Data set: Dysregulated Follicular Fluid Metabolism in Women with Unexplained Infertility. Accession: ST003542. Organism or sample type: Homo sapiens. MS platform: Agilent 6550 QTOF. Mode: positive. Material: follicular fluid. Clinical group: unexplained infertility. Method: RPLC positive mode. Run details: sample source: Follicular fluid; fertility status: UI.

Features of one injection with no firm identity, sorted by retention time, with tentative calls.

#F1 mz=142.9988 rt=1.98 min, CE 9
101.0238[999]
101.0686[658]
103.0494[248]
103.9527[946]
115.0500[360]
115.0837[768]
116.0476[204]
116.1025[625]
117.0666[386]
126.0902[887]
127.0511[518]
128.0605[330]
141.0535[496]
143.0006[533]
Unassigned.

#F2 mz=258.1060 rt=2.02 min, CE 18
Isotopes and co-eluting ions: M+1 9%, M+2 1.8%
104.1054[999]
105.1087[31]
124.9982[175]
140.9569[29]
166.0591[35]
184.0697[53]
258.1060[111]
By mass alone: 104.1054 C5H14NO+. Possible markers: 104.1054 (choline). Candidate ion formulas, none certain: C10H16N3O5+, score 0.39.

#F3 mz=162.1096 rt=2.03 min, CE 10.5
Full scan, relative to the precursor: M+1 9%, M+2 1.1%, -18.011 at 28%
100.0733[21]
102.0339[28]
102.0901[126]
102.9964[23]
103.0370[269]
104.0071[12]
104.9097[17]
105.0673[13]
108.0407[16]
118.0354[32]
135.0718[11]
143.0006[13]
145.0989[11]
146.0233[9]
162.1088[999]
Mass differences fit C3H9N to 103.0370.

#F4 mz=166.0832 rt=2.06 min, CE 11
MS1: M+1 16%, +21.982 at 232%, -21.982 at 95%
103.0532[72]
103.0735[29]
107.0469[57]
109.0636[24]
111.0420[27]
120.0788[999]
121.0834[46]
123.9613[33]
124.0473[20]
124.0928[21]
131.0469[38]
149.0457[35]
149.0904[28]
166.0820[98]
Mass differences fit CH2O2 to 120.0788.

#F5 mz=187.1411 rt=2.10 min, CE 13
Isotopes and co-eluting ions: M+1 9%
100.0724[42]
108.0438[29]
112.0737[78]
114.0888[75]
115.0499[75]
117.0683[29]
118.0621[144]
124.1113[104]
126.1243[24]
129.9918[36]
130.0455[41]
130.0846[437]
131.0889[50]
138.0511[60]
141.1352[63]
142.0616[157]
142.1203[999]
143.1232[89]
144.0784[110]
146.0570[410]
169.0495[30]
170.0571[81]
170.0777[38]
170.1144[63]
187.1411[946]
Mass differences fit CH3NO to 142.1203.

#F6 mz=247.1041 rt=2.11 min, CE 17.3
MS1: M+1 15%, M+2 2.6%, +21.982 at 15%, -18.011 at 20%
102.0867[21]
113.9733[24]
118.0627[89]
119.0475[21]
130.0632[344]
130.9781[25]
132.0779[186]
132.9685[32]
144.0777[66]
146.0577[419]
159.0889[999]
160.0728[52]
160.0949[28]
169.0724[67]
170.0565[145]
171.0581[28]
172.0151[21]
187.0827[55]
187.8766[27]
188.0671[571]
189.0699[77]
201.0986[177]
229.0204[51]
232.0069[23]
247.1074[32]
Mass differences fit CH2O2 to 201.0986. By mass alone: 130.0632 C9H8N+. Possible markers: 130.0632 (indole methylene).

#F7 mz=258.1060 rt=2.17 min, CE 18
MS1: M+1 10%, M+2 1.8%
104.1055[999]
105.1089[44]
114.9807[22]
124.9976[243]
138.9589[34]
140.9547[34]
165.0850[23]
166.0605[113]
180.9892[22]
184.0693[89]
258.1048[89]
Candidate ion formulas, none certain: C10H16N3O5+, score 0.51. Top candidate: [M+H]+ of C10H15N3O5. If C10H16N3O5+: peaks explained: 184.0693 C7H10N3O3+, 166.0605 C7H8N3O2+, 124.9976 C4HN2O3+.

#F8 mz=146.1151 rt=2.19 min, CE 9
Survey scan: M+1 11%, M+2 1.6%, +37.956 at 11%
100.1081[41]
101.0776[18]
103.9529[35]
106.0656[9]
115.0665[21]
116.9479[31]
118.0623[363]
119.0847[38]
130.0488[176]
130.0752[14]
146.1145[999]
Unassigned.
